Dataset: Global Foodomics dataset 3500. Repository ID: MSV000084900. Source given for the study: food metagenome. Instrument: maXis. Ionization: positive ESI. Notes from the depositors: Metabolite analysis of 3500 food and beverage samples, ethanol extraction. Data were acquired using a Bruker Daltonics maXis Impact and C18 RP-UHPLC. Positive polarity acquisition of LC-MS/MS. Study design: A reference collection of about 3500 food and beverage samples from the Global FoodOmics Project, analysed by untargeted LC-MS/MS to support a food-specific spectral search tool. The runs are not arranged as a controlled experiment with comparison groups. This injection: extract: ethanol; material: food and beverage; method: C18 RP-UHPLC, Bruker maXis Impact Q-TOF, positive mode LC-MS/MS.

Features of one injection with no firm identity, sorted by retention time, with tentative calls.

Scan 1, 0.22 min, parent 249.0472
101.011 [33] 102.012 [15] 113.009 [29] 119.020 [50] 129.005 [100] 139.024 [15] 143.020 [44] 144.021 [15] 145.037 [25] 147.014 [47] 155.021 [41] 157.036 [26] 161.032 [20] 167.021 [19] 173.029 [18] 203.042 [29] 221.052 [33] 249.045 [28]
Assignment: Precursor loses CO to 221.052, CH2O2 to 203.042.

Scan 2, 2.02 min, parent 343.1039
117.035 [4][C8H5O+] 135.045 [13][C8H7O2+] 145.031 [15][C9H5O2+] 146.033 [2] 163.041 [100][C9H7O3+] 164.044 [8] 165.048 [2]
Assignment: Tentatively Caffeic acid hexoside, O=C(C=Cc1ccc(O)c(O)c1)OC1OC(CO)C(O)C(O)C1O or a related isomer (C15H18O9, [M+H]+).
Possible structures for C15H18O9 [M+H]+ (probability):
  Caffeic acid hexoside, O=C(C=Cc1ccc(O)c(O)c1)OC1OC(CO)C(O)C(O)C1O: 60%
  Caffeic acid 3-glucoside, O=C(O)C=Cc1ccc(O)c(OC2OC(CO)C(O)C(O)C2O)c1: 4%
  something else: 36%

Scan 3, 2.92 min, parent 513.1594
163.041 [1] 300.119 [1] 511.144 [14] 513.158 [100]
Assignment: Ion formula C21H30NaO13+; adduct and structure open. Another ion of the same compound would help confirm this.

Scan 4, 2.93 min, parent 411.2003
203.054 [25][C6H12NaO6+] 353.159 [9][C16H26NaO7+ loss of C3H6O] 354.173 [4] 411.201 [100][precursor]
Assignment: Ion C19H32NaO8+, likely [M+Na]+ of C19H32O8; structure open. This scan alone may not settle the call.
Possible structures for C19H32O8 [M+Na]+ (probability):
  CC(=O)CC(O)C1=C(C)CC(OC2OC(CO)C(O)C(O)C2O)CC1(C)C (in silico): 5%
  CC(=O)CCC1=C(C)C(OC2OC(CO)C(O)C(O)C2O)C(O)CC1(C)C: 3%
  Rehmaionoside C, CC(=O)C=CC1(O)C(C)(C)CCCC1(C)OC1OC(CO)C(O)C(O)C1O: 3%
  something else: 89%

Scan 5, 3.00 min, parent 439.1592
163.040 [4] 185.044 [7] 202.062 [21] 259.080 [4][C9H16NaO7+] 287.044 [3][C11H11O9+] 439.160 [100][precursor]
Assignment: Ion C19H28NaO10+, likely [M+Na]+ of C19H28O10; structure open. This scan alone may not settle the call.
Possible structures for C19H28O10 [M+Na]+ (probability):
  COc1cc(C=CCO)ccc1OC(CO)COC1OC(CO)C(O)C(O)C1O: 37%
  something else: 63%

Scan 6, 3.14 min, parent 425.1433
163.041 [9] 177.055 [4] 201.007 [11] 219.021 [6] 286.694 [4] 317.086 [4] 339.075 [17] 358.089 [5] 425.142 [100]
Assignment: Formula candidates: C18H26NaO10+ 0.17.

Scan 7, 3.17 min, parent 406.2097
85.029 [9][C4H5O2+] 85.066 [10][C5H9O+] 119.089 [9] 131.088 [38][C10H11+] 145.100 [17] 149.098 [69][C10H13O+] 163.114 [34][C11H15O+] 167.108 [38][C10H15O2+] 168.114 [11] 173.099 [10][C12H13O+] 179.110 [9][C11H15O2+] 191.109 [96][C12H15O2+] 209.120 [100][C12H17O3+] 214.072 [15][C9H12NO5+] 227.129 [39][C12H19O4+] 247.066 [10] 265.078 [15] 367.108 [19]
Assignment: [M+NH4]+ of C18H28O9; probably 12:4+3O fatty acyl hexoside, O=C(O)CC1CCC(=O)C1CC=CCCOC1OC(CO)C(O)C(O)C1O or a near isomer.
Possible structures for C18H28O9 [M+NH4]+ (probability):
  12:4+3O fatty acyl hexoside, O=C(O)CC1CCC(=O)C1CC=CCCOC1OC(CO)C(O)C(O)C1O: 11%
  CC=CC(CC1C(=O)CCC1CC(=O)O)OC1OC(CO)C(O)C(O)C1O: 6%
  beta-Glucopyranosyl-11-hydroxyjasmonic acid, CC(C=CCC1C(=O)CCC1CC(=O)O)OC1OC(CO)C(O)C(O)C1O: 4%
  O=C(O)CC1CCC(=O)C1CC=CCCOC1C(CO)OC(O)C(O)C1O: 3%
  something else: 76%

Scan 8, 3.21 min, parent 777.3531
85.066 [3] 131.087 [3] 145.102 [2] 149.098 [6][C10H13O+] 163.041 [2] 163.113 [3] 167.109 [8][C10H15O2+] 191.109 [20][C12H15O2+] 192.112 [3] 209.119 [47][C12H17O3+] 210.122 [7] 227.130 [100][C12H19O4+] 228.133 [14] 229.134 [2]
Assignment: Best ion formula, uncertain: C36H57O18+.
Possible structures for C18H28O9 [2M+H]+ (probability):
  12:4+3O fatty acyl hexoside, O=C(O)CC1CCC(=O)C1CC=CCCOC1OC(CO)C(O)C(O)C1O: 30%
  CC=CC(CC1C(=O)CCC1CC(=O)O)OC1OC(CO)C(O)C(O)C1O: 8%
  something else: 62%

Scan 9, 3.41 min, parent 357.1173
91.055 [4] 127.044 [3] 145.029 [4] 145.052 [5][C6H9O4+] 161.060 [4] 185.044 [4][C6H10NaO5+] 219.017 [4][C7H7O8+] 231.055 [3][C9H11O7+] 249.060 [4] 251.070 [4] 271.043 [3][C9H12NaO8+ loss of C5H10O] 271.119 [12][C11H20NaO6+ loss of C3H2O3] 272.120 [3] 295.061 [7] 295.123 [4] 313.126 [49][C13H22NaO7+ loss of CO2] 314.129 [9] 357.117 [100][precursor]
Assignment: Best ion formula, uncertain: C14H22NaO9+. This scan alone may not settle the call.

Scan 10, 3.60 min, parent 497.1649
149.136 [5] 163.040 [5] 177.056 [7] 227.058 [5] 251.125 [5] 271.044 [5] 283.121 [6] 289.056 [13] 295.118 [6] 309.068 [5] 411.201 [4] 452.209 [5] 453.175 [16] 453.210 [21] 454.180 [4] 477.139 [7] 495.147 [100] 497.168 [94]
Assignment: Best ion formula, uncertain: C21H30NaO12+. This scan alone may not settle the call.

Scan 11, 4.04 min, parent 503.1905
137.062 [100][C8H9O2+] 161.061 [17][C10H9O2+] 163.041 [56][C9H7O3+] 163.079 [14] 175.079 [50][C11H11O2+] 187.076 [11][C12H11O2+] 199.079 [18][C13H11O2+] 231.084 [11][C17H11O+] 248.085 [8] 251.109 [23][C17H15O2+] 253.120 [9] 263.113 [16][C11H19O7+] 279.105 [17][C18H15O3+] 291.102 [19][C19H15O3+] 292.115 [14] 296.109 [12] 311.131 [21][C19H19O4+] 323.132 [13][C20H19O4+]
Assignment: Best ion formula, uncertain: C26H31O10+.

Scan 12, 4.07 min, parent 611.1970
71.051 [2] 85.030 [7][C4H5O2+] 129.056 [6][C6H9O3+] 153.020 [15][C7H5O4+] 177.057 [13][C10H9O3+] 179.036 [4] 195.031 [7][C9H7O5+] 219.031 [2] 245.048 [2] 263.057 [5][C13H11O6+] 281.067 [3] 301.073 [11][C16H13O6+] 303.088 [100][C16H15O6+] 304.092 [19] 305.093 [2] 369.098 [3] 413.126 [2]
Assignment: Tentatively Hesperidin, COc1ccc(C2CC(=O)c3c(O)cc(OC4OC(COC5OC(C)C(O)C(O)C5O)C(O)C(O)C4O)cc3O2)cc1O or a related isomer (C28H34O15, [M+H]+).
Possible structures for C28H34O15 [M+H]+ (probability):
  Hesperidin, COc1ccc(C2CC(=O)c3c(O)cc(OC4OC(COC5OC(C)C(O)C(O)C5O)C(O)C(O)C4O)cc3O2)cc1O: 52%
  Neohesperidin, COc1ccc(C2CC(=O)c3c(O)cc(OC4OC(CO)C(O)C(O)C4OC4OC(C)C(O)C(O)C4O)cc3O2)cc1O: 15%
  something else: 33%

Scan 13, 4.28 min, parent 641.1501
163.040 [10][C9H7O3+] 302.046 [7] 303.054 [4] 317.067 [100][C16H13O7+] 318.069 [19] 319.077 [3]
Assignment: Ion C31H29O15+, likely [M]+ of C31H29O15; structure open.
Possible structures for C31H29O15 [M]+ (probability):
  COc1cc(-c2[o+]c3cc(O)cc(O)c3cc2OC2OC(COC(=O)C=Cc3ccc(O)c(O)c3)C(O)C(O)C2O)cc(O)c1O: 46%
  something else: 54%

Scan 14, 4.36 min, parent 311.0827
92.051 [19][C6H6N+] 93.056 [2] 108.046 [41][C6H6NO+] 109.049 [3] 127.051 [4][C5H7N2O2+] 141.055 [4] 154.063 [11][C6H8N3O2+] 155.070 [7] 156.013 [33][C6H6NO2S+] 156.079 [100][C6H10N3O2+] 157.017 [2] 157.050 [3] 157.081 [6] 173.060 [9] 218.025 [9][C6H8N3O4S+ loss of C6H7N] 230.083 [4] 245.105 [8][C12H13N4O2+ loss of H2O2S] 311.083 [13][precursor]
Assignment: Likely Sulfadimethoxine, COc1cc(NS(=O)(=O)c2ccc(N)cc2)nc(OC)n1 (C12H14N4O4S, [M+H]+).
Possible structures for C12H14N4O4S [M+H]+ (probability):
  Sulfadimethoxine, COc1cc(NS(=O)(=O)c2ccc(N)cc2)nc(OC)n1: 79%
  sulphamoprine, COc1cc(OC)nc(NS(=O)(=O)c2ccc(N)cc2)n1: 9%
  Sulfadoxine, COc1ncnc(NS(=O)(=O)c2ccc(N)cc2)c1OC: 5%
  something else: 7%

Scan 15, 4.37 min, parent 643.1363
121.032 [15] 139.041 [4][C7H7O3+] 147.045 [5] 163.041 [14] 183.062 [5] 193.093 [6] 209.079 [7] 287.060 [5] 302.052 [5] 303.057 [5] 311.167 [6] 317.068 [54] 318.072 [12] 319.076 [5] 333.064 [100] 334.069 [10] 345.160 [5] 641.222 [4]
Assignment: Ion formula C24H28N8NaO8S2+; adduct and structure open. This scan alone may not settle the call.

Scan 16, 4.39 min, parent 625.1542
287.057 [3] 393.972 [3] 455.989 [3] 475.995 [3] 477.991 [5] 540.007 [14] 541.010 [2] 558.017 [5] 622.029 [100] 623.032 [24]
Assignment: Best ion formula, uncertain: C31H29O14+. This scan alone may not settle the call. Some main peaks are unassigned, so the spectrum may be mixed.

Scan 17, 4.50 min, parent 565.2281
145.030 [10][C9H5O2+] 177.056 [100][C10H9O3+] 178.060 [11] 321.100 [6][C16H17O7+] 339.109 [6][C16H19O8+]
Assignment: Ion C28H37O12+, likely [M+H]+ of C28H36O12; structure open.
Possible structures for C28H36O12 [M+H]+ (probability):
  COc1cc(C=CC(=O)OCC2OC(OCCC=CCC3C(=O)CCC3CC(=O)O)C(O)C(O)C2O)ccc1O: 48%
  something else: 52%

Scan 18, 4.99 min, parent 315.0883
89.039 [2] 107.050 [2] 117.035 [7][C8H5O+] 135.046 [26][C8H7O2+] 136.049 [2] 145.030 [26][C9H5O2+] 161.062 [2] 163.041 [100][C9H7O3+] 164.045 [8]
Assignment: Ion C17H15O6+, likely [M+H]+ of C17H14O6; structure open.
Possible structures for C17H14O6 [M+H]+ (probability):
  3,4-Dihydroxycinnamoyl-(Z)-2-(3,4-dihydroxyphenyl)ethenol, O=C(C=Cc1ccc(O)c(O)c1)OC=Cc1ccc(O)c(O)c1: 27%
  O=C(C=Cc1ccc(O)c(O)c1)Cc1ccc(O)cc1C(=O)O: 6%
  O=C(C=Cc1ccc(O)c(O)c1)OC=Cc1cc(O)cc(O)c1: 4%
  something else: 63%

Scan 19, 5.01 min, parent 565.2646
123.044 [13] 127.039 [12][C6H7O3+] 163.038 [8] 163.075 [25][C10H11O2+] 181.088 [15][C10H13O3+] 189.092 [11][C12H13O2+] 203.109 [40][C13H15O2+] 215.108 [26][C14H15O2+] 219.102 [8][C13H15O3+] 221.119 [28][C13H17O3+] 229.126 [12][C15H17O2+] 233.118 [8][C14H17O3+] 284.179 [10] 295.118 [8] 299.201 [100][C20H27O2+] 300.207 [12] 311.147 [8] 317.213 [22][C20H29O3+]
Assignment: Best ion formula, uncertain: C29H41O11+.

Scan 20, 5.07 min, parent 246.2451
70.066 [6][C4H8N+] 81.070 [6][C6H9+] 83.087 [7][C6H11+] 88.078 [18][C4H10NO+] 93.071 [5][C7H9+] 97.066 [5][C6H9O+] 106.088 [5][C4H12NO2+] 110.104 [5] 115.010 [5] 123.085 [7] 124.089 [6] 131.001 [5] 131.087 [5] 139.009 [5] 163.152 [6] 180.176 [13][C12H22N+ loss of C2H10O2] 228.236 [31][C14H30NO+ loss of H2O] 246.244 [100][precursor]
Assignment: Best ion formula, uncertain: C14H32NO2+.
Possible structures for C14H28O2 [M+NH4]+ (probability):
  Myristic acid, CCCCCCCCCCCCCC(=O)O: 30%
  something else: 70%

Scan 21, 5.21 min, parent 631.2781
140.071 [33][C7H10NO2+] 174.059 [13] 204.066 [26] 269.133 [20] 283.112 [11] 287.140 [26] 313.119 [22] 345.145 [13] 399.161 [11] 400.166 [33] 417.170 [29] 418.173 [21] 458.172 [100][C26H24N3O5+] 459.178 [73][C23H27N2O8+] 460.182 [29] 490.198 [13][C27H28N3O6+] 599.248 [73] 600.257 [24]
Assignment: Tentatively C=CC1=C(C)C(=Cc2[nH]c(C3c4[nH]c(CC5NC(=O)C(C)=C5CCO)c(C)c4C(=O)C3C(=O)OC)c(CCC(=O)O)c2C)NC1=O (C34H38N4O8, [M+H]+).
Possible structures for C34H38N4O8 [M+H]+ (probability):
  C=CC1=C(C)C(=Cc2[nH]c(C3c4[nH]c(CC5NC(=O)C(C)=C5CCO)c(C)c4C(=O)C3C(=O)OC)c(CCC(=O)O)c2C)NC1=O: 66%
  C=CC1=C(C)C(c2[nH]c(C3c4[nH]c(Cc5[nH]c(C=O)c(C)c5CCO)c(C)c4C(=O)C3C(=O)OC)c(CCC(=O)O)c2C)NC1=O: 4%
  something else: 30%

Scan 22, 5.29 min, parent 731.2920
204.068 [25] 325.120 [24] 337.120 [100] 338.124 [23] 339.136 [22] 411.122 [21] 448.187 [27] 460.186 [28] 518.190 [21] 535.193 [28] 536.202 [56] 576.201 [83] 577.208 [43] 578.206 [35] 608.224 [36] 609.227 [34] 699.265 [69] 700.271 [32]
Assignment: Precursor loses CH4O to 699.265. Formula candidates: C39H43N2O12+ 0.08.

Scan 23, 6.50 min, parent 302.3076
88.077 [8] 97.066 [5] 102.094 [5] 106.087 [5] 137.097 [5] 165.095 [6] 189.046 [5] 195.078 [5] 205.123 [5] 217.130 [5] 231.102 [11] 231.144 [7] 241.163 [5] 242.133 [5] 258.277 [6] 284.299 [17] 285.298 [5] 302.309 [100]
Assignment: Ion C18H40NO2+, likely [M+H]+ of C18H39NO2; structure open.

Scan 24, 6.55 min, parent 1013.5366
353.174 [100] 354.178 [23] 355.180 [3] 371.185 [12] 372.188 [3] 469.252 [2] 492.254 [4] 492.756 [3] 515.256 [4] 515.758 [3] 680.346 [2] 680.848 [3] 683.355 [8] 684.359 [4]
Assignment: Best ion formula, uncertain: C48H87O18P2+. Another ion of the same compound would help confirm this.

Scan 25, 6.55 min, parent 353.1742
307.169 [73][C19H24NaO2+ loss of CH2O2] 308.171 [13] 309.185 [4][C19H26NaO2+ loss of CO2] 353.174 [100][precursor]
Assignment: Ion C20H26NaO4+, likely [M+Na]+ of C20H26O4; structure open.
